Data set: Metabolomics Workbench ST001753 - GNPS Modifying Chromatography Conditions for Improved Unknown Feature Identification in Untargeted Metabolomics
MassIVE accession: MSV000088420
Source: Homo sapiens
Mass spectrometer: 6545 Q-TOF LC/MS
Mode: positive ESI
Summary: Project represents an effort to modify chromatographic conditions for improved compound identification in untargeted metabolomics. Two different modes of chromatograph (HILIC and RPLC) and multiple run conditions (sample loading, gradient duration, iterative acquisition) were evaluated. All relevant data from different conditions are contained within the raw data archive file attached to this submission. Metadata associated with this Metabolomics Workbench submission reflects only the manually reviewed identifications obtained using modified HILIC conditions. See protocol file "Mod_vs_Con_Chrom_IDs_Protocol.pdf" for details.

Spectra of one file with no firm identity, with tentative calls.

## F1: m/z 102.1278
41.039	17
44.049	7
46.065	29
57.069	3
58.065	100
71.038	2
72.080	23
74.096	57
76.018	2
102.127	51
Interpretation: Mass differences fit C2H4 to 74.096, C4H8 to 46.065. [M+H]+ of C6H15N, probably Triethylamine, CCN(CC)CC. Likely class: Organonitrogen compounds.
Candidates for C6H15N [M+H]+, with the chance of each: Triethylamine, CCN(CC)CC, p=80%; not listed, p=20%

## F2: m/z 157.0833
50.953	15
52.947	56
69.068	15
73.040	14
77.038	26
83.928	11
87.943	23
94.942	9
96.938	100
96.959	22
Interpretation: Reads as inorganic or metal-containing ion.

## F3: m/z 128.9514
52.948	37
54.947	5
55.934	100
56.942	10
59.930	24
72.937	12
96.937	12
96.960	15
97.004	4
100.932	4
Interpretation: Reads as inorganic or metal-containing ion.

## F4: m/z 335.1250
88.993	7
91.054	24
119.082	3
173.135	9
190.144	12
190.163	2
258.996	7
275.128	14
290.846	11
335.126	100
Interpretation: Low-mass fragments fit 119.082 C4H11N2O2+, 91.054 C7H7+. Commonly read as 91.054 (benzyl or tropylium), though other structures fit. No formula scored well. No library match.

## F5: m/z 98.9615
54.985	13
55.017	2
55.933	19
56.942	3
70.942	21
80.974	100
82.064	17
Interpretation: Reads as inorganic or metal-containing ion.

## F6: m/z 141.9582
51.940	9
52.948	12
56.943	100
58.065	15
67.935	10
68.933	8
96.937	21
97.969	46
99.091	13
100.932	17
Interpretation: Reads as inorganic or metal-containing ion.

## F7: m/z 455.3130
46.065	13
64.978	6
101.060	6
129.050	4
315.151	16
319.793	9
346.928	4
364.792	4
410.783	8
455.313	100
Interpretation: Low-mass fragments fit 101.060 C5H9O2+, 46.065 C2H8N+. No formula scored well. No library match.

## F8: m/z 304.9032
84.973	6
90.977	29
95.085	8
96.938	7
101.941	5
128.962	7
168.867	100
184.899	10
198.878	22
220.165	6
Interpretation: Reads as inorganic or metal-containing ion.

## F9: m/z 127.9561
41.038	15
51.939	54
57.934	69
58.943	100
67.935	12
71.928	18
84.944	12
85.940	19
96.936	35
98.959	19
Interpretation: Reads as inorganic or metal-containing ion.

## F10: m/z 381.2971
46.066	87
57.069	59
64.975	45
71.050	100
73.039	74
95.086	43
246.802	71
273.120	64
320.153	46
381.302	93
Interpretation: Low-mass fragments fit 73.039 C2H5N2O+, 71.050 C4H7O+, 57.069 C4H9+. No formula scored well. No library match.

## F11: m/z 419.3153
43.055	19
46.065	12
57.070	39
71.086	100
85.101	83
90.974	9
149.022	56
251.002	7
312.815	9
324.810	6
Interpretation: Best ion formula, uncertain: C26H43O4+. The call may need more than this one scan.

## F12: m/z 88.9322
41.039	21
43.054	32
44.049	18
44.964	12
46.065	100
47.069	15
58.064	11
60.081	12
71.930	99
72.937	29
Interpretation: Likely iron adduct ion: FeHO2+.

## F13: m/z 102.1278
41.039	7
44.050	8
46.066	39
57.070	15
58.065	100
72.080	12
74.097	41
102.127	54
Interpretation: Mass differences fit C2H4 to 74.097, C2H7N to 57.070, C4H8 to 46.066. [M+H]+ of C6H15N, probably Triethylamine, CCN(CC)CC. Likely class: Organonitrogen compounds.
Candidates for C6H15N [M+H]+, with the chance of each: Triethylamine, CCN(CC)CC, p=80%; not listed, p=20%

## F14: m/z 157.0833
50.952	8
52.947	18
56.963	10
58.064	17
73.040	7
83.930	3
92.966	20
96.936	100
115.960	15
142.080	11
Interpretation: No formula scored well. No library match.

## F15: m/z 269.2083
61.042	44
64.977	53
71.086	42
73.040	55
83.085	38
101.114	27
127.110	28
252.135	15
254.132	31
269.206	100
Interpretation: Low-mass fragments fit 83.085 C6H11+. No formula scored well. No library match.

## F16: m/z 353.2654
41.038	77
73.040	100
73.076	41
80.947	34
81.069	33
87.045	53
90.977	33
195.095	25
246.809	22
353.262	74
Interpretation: Low-mass fragments fit 73.076 C3H9N2+, 41.038 C3H5+. No formula scored well. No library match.

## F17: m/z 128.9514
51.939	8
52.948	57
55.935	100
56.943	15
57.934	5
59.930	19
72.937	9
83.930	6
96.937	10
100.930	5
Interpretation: Reads as inorganic or metal-containing ion.

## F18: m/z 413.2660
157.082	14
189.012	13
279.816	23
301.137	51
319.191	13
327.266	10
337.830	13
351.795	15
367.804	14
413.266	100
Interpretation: Mass differences fit C3H2O3 to 327.266. Ion formula C24H38NaO4+; adduct and structure open. Much of the strong signal is not assigned to this ion.

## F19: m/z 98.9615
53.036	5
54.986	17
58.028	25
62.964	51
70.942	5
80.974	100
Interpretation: Reads as inorganic or metal-containing ion.

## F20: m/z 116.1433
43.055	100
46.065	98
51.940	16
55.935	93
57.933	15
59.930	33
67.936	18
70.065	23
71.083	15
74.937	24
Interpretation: C7H18N+; most likely C7H17N as [M+H]+. No structure assigned. Much of the strong signal is not assigned to this ion.

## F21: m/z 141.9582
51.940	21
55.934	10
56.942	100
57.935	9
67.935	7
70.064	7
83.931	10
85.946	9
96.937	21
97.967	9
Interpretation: Reads as inorganic or metal-containing ion.

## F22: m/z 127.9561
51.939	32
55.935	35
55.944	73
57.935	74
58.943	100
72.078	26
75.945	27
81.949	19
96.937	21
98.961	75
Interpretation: Reads as inorganic or metal-containing ion.

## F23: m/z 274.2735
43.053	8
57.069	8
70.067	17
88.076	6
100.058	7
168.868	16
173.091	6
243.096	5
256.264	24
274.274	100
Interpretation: Ion formula C16H36NO2+; adduct and structure open.

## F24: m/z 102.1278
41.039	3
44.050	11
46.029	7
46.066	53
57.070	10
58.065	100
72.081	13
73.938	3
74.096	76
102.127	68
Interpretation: Mass differences fit C2H4 to 74.096, C4H8 to 46.066. [M+H]+ of C6H15N, probably Triethylamine, CCN(CC)CC. Likely class: Organonitrogen compounds.
Candidates for C6H15N [M+H]+, with the chance of each: Triethylamine, CCN(CC)CC, p=80%; not listed, p=20%

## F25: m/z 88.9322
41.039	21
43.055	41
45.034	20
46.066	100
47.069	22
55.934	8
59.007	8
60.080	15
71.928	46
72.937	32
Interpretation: Likely iron adduct ion: FeHO2+.

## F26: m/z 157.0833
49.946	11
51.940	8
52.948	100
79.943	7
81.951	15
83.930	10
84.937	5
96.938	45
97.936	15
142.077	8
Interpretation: Reads as inorganic or metal-containing ion.

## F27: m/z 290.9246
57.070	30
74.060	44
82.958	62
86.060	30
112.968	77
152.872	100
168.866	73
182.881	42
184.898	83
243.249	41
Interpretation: Low-mass fragments fit 86.060 C4H8NO+, 74.060 C3H8NO+, 57.070 C4H9+. No formula scored well. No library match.

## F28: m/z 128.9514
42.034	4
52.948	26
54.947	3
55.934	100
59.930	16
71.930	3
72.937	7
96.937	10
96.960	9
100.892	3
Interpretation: Reads as inorganic or metal-containing ion.

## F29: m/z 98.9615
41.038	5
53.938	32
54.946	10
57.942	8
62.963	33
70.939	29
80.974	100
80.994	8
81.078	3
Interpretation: Reads as inorganic or metal-containing ion.

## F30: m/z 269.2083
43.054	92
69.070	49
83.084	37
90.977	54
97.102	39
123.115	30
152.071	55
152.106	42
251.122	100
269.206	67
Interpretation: Low-mass fragments fit 69.070 C5H9+, 43.054 C3H7+. No formula scored well. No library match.

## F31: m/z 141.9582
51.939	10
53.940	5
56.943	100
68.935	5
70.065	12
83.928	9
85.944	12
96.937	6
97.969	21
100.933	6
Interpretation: Reads as inorganic or metal-containing ion.

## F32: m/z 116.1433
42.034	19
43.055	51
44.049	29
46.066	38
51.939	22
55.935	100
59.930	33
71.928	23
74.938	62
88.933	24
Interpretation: C7H18N+; most likely C7H17N as [M+H]+. No structure assigned. Much of the strong signal is not assigned to this ion.

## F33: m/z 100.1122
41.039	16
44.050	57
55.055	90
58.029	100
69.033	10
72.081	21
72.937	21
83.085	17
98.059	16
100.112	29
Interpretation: Mass differences fit NH3 to 83.085, C2H4 to 72.081, C2H7N to 55.055, C4H8 to 44.050. C6H14N+; most likely C6H13N as [M+H]+. No structure assigned.
Candidates for C6H13N [M+H]+, with the chance of each: CC1CCCCN1, p=13%; Cyclohexylamine, NC1CCCCC1, p=6%; 2,5-dimethylpyrrolidine, CC1CCC(C)N1, p=3%; not listed, p=78%

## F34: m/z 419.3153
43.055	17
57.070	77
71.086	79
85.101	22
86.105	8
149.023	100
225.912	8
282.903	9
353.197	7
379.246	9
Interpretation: Low-mass fragments fit 85.101 C6H13+, 71.086 C5H11+, 57.070 C4H9+. Ranked ion formulas (unconfirmed): C26H43O4+ (52% of fragment height). If right, neutral C26H42O4, [M+H]+. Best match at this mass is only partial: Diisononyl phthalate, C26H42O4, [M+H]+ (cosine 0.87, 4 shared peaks).
